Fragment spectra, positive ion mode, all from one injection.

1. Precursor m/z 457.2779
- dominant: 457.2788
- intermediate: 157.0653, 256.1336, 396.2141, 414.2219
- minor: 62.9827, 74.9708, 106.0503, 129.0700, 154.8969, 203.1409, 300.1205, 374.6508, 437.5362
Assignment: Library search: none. No formula scored well. Fragments with one fitting formula: 157.0653 C11H9O+, 106.0503 C3H8NO3+. It comes off at 1157 s.

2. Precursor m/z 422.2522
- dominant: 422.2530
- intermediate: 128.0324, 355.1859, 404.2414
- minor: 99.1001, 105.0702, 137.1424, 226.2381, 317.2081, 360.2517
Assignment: Likely formula C21H37NO6 ([M+Na]+, ion C21H37NNaO6+). It comes off at 1159 s.

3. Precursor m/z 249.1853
- dominant: 249.1851 [precursor]
- intermediate: 59.0499 [C3H7O+], 69.0707 [C5H9+], 81.0705 [C6H9+], 95.0862 [C7H11+], 107.0858 [C8H11+], 133.1013 [C10H13+], 147.1169 [C11H15+], 161.1332 [C12H17+ loss of C4H8O2], 163.1486 [C12H19+ loss of C4H6O2], 172.0874, 186.1031, 189.1651 [C14H21+ loss of C2H4O2], 203.1801 [C15H23+ loss of CH2O2], 209.1541 [C13H21O2+ loss of C3H4], 214.0986, 221.1909 [C15H25O+ loss of CO], 232.1081
Assignment: The ion is C16H25O2+. It comes off at 1170 s.

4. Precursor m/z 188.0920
- dominant: 81.0342 [C5H5O+], 106.9053, 161.0713, 170.0814 [C8H12NO3+ loss of H2O], 188.0938 [precursor]
- intermediate: 80.0499 [C5H6N+], 82.0659 [C5H8N+], 83.0497 [C5H7O+], 88.0222, 90.0180, 94.0655 [C6H8N+ loss of C2H6O4], 111.0446 [C6H7O2+ loss of C2H7NO2], 128.0710 [C6H10NO2+ loss of C2H4O2], 142.0865 [C7H12NO2+ loss of CH2O2], 146.0822 [C6H12NO3+ loss of C2H2O], 147.0545, 147.9310, 160.0758
Assignment: The ion is C8H14NO4+. It comes off at 1172 s.

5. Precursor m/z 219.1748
- dominant: 219.1743 [precursor]
- intermediate: 91.0550 [C7H7+], 106.0653, 117.0702 [C9H9+], 203.1436 [C14H19O+ loss of CH4], 205.1590 [C14H21O+ loss of CH2]
- minor: 80.0505, 105.0704 [C8H9+], 108.0451, 119.0858 [C9H11+], 121.1017 [C9H13+ loss of C6H10O], 145.0760, 161.0597, 174.0561, 191.0817, 201.1032, 202.0848, 204.1477
Assignment: Ion formula probably C15H23O+. The call may need more than this one scan. It comes off at 1178 s.

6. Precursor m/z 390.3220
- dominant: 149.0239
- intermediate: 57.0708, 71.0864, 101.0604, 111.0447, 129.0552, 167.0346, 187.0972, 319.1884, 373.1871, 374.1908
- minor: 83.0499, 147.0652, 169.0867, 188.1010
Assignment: Ion formula probably C21H44NO5+. It comes off at 1181 s.

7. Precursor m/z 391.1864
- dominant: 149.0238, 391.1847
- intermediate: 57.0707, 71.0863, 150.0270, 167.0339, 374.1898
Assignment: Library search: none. No formula scored well. Fragments with one fitting formula: 149.0238 C8H5O3+, 71.0863 C5H11+, 57.0707 C4H9+. Possible markers: 149.0238 (phthalate). It comes off at 1184 s.

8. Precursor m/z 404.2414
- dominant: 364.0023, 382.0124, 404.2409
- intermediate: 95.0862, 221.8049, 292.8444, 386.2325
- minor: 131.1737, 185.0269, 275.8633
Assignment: The ion is C21H35NNaO5+. This scan alone may not settle the call. It comes off at 1187 s.

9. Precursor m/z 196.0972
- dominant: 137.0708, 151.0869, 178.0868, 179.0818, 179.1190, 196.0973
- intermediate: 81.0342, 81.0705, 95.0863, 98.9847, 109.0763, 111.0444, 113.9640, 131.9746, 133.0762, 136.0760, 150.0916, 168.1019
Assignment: Ion formula probably C10H14NO3+. The call may need more than this one scan. It comes off at 1193 s.

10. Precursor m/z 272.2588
- dominant: 58.0661 [C3H8N+], 104.0712 [C4H10NO2+], 272.2593 [precursor]
- intermediate: 57.0708 [C4H9+], 71.0862 [C5H11+]
- minor: 55.0549 [C4H7+], 57.9326, 67.0550 [C5H7+], 85.1017 [C6H13+], 90.9774, 93.0706 [C7H9+], 95.0859 [C7H11+], 100.1054, 107.0857 [C8H11+], 121.0652, 131.0863, 255.1354
Assignment: Likely formula C16H33NO2 ([M+H]+, ion C16H34NO2+). Class: Carboxylic acids and derivatives. It comes off at 1197 s.
Structure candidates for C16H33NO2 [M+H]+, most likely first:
  2-(Dodecyldimethylammonio)acetate, CCCCCCCCCCCC[N+](C)(C)CC(=O)[O-], p=0.61
  not listed, p=0.39

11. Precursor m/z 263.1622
- dominant: 263.1627 [precursor]
- intermediate: 81.0706 [C6H9+], 83.0498 [C5H7O+], 91.0554 [C7H7+], 95.0861 [C7H11+], 99.0446 [C5H7O2+], 101.0605 [C5H9O2+], 105.0703 [C8H9+], 106.8854, 109.0651 [C7H9O+], 109.1012 [C8H13+], 111.0448 [C6H7O2+], 111.0810 [C7H11O+], 119.1023, 124.9689, 137.0957, 164.9219, 217.0978
Assignment: Ion formula probably C14H24NaO3+. The call may need more than this one scan. It comes off at 1200 s.

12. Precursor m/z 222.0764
- dominant: 79.0550 [C6H7+], 93.0706 [C7H9+], 121.0653 [C8H9O+], 165.0551 [C9H9O3+ loss of C2H3NO]
- intermediate: 58.0660 [C3H8N+], 60.0817, 81.0343 [C5H5O+], 91.0550 [C7H7+], 94.0739, 100.1127, 119.0496 [C8H7O+], 159.9697, 161.1078, 166.0587, 178.0868 [C10H12NO2+ loss of CO2], 189.1033, 206.0820, 207.1135
Assignment: Ion formula probably C11H12NO4+. It comes off at 1201 s.

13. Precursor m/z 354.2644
- dominant: 103.0760 [C5H11O2+]
- intermediate: 59.0499 [C3H7O+], 67.0549 [C5H7+], 87.0448 [C4H7O2+], 91.0546 [C7H7+], 107.0499 [C7H7O+], 109.1019 [C8H13+], 218.8676, 285.3244, 309.2093, 336.2204
- minor: 52.9798, 57.0708 [C4H9+], 81.0705 [C6H9+], 82.9454, 326.0721
Assignment: The ion is C20H36NO4+. This scan alone may not settle the call. It comes off at 1202 s.

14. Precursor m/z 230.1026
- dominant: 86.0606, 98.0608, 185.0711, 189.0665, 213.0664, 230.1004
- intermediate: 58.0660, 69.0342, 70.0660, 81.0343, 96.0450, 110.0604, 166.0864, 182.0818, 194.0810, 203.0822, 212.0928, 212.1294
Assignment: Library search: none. No formula scored well. Precursor loses H2O to 212.0928, 2 H2O to 194.0810, CH2O2 + H2O to 166.0864, C5H8O4 to 98.0608. Fragments with one fitting formula: 110.0604 C6H8NO+, 98.0608 C5H8NO+, 96.0450 C5H6NO+, 86.0606 C4H8NO+, 81.0343 C5H5O+, 69.0342 C4H5O+. It comes off at 1202 s.

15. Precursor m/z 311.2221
- dominant: 67.0551 [C5H7+], 71.0863 [C5H11+], 109.1018 [C8H13+], 139.1121 [C9H15O+], 293.2117, 311.2220 [precursor]
- intermediate: 73.0292 [C3H5O2+], 79.0551 [C6H7+], 81.0706 [C6H9+], 83.0499 [C5H7O+], 83.0862 [C6H11+], 93.0707 [C7H9+], 95.0862 [C7H11+], 99.0812 [C6H11O+], 151.1121 [C10H15O+], 173.1177 [C9H17O3+], 275.2010, 294.2149
Assignment: The ion is C18H31O4+. It comes off at 1204 s.

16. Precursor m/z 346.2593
- dominant: 80.9484, 107.0498 [C7H7O+]
- intermediate: 90.9773, 93.0701 [C7H9+], 97.1014 [C7H13+], 246.8534, 278.8929, 311.2225 [C18H31O4+ loss of H2O + NH3]
- minor: 60.9995, 63.0640, 85.0652 [C5H9O+], 105.0711 [C8H9+]
Assignment: Ion formula probably C18H36NO5+. Another ion of the same compound would help confirm this. It comes off at 1204 s.

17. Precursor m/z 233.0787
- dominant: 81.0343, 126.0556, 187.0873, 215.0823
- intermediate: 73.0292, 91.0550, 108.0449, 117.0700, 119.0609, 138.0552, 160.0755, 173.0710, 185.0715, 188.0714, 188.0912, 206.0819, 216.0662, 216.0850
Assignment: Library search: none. No formula scored well. Fragments with one fitting formula: 126.0556 C6H8NO2+, 117.0700 C9H9+, 108.0449 C6H6NO+, 91.0550 C7H7+, 81.0343 C5H5O+, 73.0292 C3H5O2+. Possible markers: 91.0550 (benzyl or tropylium). It comes off at 1204 s.

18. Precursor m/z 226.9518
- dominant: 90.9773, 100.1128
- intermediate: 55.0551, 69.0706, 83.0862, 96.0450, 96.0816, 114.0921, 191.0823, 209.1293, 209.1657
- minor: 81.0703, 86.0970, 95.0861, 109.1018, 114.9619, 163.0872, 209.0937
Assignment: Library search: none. No formula scored well. It comes off at 1213 s.

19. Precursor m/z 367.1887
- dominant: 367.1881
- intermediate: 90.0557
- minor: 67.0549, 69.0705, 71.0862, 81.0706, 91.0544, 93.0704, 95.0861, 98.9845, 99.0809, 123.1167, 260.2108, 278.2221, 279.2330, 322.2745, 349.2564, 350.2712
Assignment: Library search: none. No formula scored well. Fragments with one fitting formula: 99.0809 C6H11O+, 95.0861 C7H11+, 93.0704 C7H9+, 91.0544 C7H7+, 90.0557 C3H8NO2+, 81.0706 C6H9+, 71.0862 C5H11+, 69.0705 C5H9+, 67.0549 C5H7+. It comes off at 1220 s.

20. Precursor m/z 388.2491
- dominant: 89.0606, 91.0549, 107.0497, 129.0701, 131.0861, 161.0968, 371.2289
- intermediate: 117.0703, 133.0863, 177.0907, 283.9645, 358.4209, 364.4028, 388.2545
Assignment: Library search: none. No formula scored well. Fragments with one fitting formula: 133.0863 C6H13O3+, 131.0861 C10H11+, 129.0701 C10H9+, 117.0703 C9H9+, 107.0497 C7H7O+, 91.0549 C7H7+, 89.0606 C4H9O2+. Possible markers: 133.0863 (polyethylene glycol unit), 91.0549 (benzyl or tropylium), 89.0606 (polyethylene glycol unit). It comes off at 1222 s.

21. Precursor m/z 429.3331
- dominant: 81.0707 [C6H9+], 90.0557 [C3H8NO2+], 366.2639, 384.2763 [C21H38NO5+ loss of C2H7N]
- intermediate: 71.0864 [C5H11+], 83.0860 [C6H11+], 91.0547 [C7H7+], 95.0862 [C7H11+], 111.0806 [C7H11O+], 165.1277 [C11H17O+], 175.0967 [C8H15O4+], 200.1290 [C10H18NO3+], 228.1240 [C11H18NO4+], 231.2104, 268.1911, 277.2179, 367.2659, 385.2778
Assignment: Ion formula probably C23H45N2O5+. It comes off at 1229 s.

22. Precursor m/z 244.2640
- dominant: 62.0609 [C2H8NO+], 90.0557, 244.2643 [precursor]
- intermediate: 57.0708 [C4H9+], 67.0551 [C5H7+], 71.0862 [C5H11+], 83.0496, 109.1017 [C8H13+], 111.0446, 135.0558, 167.0857, 173.1179, 198.1495, 217.0997
- minor: 81.0341, 81.0705 [C6H9+], 91.0542, 110.1043
Assignment: Likely formula C15H33NO ([M+H]+, ion C15H34NO+). It comes off at 1232 s.
Structure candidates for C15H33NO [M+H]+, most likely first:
  2-(tridecan-2-ylamino)ethanol, CCCCCCCCCCCC(C)NCCO, p=0.26
  not listed, p=0.74

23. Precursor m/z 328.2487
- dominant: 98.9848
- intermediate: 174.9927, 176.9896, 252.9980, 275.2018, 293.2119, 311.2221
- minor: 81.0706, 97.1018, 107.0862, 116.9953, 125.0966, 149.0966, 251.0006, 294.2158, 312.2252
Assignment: Likely formula C18H30O4 ([M+NH4]+, ion C18H34NO4+). Much of the strong signal is not assigned to this ion. It comes off at 1242 s.

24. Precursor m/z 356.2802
- dominant: 73.0293 [C3H5O2+], 90.9772, 120.0659 [C4H10NO3+], 356.2806 [precursor]
- intermediate: 74.0609 [C3H8NO+], 81.0707 [C6H9+], 89.0602, 95.0866 [C7H11+], 102.0556 [C4H8NO2+], 133.0868, 195.7699, 220.9355, 283.1741, 288.9236, 293.2119 [C18H29O3+ loss of C2H9NO], 311.1691, 311.2221, 342.0504
Assignment: Likely the lipid FA 17:1 amide of serine (C20H37NO4, [M+H]+). It comes off at 1247 s.

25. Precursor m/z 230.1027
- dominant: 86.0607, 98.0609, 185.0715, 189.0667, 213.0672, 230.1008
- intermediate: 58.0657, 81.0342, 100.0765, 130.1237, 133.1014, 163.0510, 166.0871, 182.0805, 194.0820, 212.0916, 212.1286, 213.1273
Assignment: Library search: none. No formula scored well. Precursor loses 2 H2O to 194.0820, CH2O2 + H2O to 166.0871, C5H8O4 to 98.0609. Fragments with one fitting formula: 130.1237 C7H16NO+, 100.0765 C5H10NO+, 98.0609 C5H8NO+, 86.0607 C4H8NO+, 81.0342 C5H5O+, 58.0657 C3H8N+. It comes off at 1248 s.

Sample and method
Organism or sample type: Cyrtopodium glutiniferum
Mass spectrometer: Q Exactive Plus
Preparation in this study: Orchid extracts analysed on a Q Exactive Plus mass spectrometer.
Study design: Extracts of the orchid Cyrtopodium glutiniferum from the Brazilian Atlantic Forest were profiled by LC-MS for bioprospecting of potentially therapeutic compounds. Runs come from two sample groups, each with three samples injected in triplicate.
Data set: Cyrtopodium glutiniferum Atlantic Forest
